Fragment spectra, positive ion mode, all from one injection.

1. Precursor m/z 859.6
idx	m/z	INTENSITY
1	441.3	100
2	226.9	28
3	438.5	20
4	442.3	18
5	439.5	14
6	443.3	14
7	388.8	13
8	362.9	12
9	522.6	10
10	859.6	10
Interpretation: The ion is C52H84NaO8+. This scan alone may not settle the call. RT 10.8 min.

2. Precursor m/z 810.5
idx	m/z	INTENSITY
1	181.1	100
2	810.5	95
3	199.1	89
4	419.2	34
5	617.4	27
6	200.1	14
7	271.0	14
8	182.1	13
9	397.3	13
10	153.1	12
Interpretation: Best ion formula, uncertain: C44H76NO12+. Confidence 0.59. RT 10.9 min.
Ranked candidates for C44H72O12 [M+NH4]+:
30% Tetranactin, CCC1CC2CCC(O2)C(C)C(=O)OC(CC)CC2CCC(O2)C(C)C(=O)OC(CC)CC2CCC(O2)C(C)C(=O)OC(CC)CC2CCC(O2)C(C)C(=O)O1
13% CCC1CC2CCC(O2)C(C)C(=O)OC(C(C)C)CC2CCC(O2)C(C)C(=O)OC(CC)CC2CCC(O2)C(C)C(=O)OC(C)CC2CCC(O2)C(C)C(=O)O1
9% CCC1CC2CCC(O2)C(C)C(=O)CC(CC)OC2CCC(O2)C(C)C(=O)OC(CC)CC2CCC(O2)C(C)C(=O)OC(CC)CC2CCC(O2)C(C)C(=O)O1
4% CCC1CC2CCC(O2)C(C)C(=O)OC(C)CC2CCC(O2)C(C)C(=O)OC(C(C)C)CC2CCC(O2)C(C)C(=O)OC(CC)CC2CCC(O2)C(C)C(=O)O1
44% none of these

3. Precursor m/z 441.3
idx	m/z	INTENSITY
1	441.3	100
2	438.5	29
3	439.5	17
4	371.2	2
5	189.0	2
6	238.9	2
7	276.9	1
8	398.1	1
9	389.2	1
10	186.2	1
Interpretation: Best ion formula, uncertain: C26H42NaO4+. This scan alone may not settle the call. RT 10.9 min.

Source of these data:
Sample origin: Cyanobacteria
Mass spectrometer: maXis
Preparation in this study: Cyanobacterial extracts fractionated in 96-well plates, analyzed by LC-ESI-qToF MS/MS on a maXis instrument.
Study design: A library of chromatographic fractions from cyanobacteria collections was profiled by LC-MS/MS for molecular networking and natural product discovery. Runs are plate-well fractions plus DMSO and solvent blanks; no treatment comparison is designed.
Sample: method: LC-ESI-qToF MS/MS, maXis
Title: Cyanobacteria
MassIVE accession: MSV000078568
